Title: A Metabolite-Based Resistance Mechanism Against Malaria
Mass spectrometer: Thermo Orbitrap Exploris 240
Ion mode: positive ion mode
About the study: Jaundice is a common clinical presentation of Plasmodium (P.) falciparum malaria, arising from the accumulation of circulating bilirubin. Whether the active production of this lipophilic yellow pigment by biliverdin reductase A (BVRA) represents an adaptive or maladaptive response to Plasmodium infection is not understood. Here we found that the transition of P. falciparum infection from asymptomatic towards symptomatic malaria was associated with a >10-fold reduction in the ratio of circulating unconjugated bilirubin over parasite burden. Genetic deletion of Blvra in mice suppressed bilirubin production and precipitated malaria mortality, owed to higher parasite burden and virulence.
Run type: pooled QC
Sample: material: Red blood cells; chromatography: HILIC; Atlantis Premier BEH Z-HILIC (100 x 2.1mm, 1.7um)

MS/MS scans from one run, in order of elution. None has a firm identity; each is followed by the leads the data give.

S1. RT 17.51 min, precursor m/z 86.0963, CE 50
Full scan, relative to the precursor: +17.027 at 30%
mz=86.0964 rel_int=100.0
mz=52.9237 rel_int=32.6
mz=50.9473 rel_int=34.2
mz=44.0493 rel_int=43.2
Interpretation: The ion is C5H12N+. Possibly formed in the source.

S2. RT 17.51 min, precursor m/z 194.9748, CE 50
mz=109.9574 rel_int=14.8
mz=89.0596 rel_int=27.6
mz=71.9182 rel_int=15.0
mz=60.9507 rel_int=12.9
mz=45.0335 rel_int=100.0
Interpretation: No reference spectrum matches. Formula: undetermined. The spectrum may be mixed.

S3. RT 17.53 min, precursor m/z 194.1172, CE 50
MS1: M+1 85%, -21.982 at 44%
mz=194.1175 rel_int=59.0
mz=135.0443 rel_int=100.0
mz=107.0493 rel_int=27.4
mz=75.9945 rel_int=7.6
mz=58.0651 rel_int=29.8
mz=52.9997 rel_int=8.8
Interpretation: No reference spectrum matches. Formula: undetermined. Mass differences fit C3H9N to 135.0443.
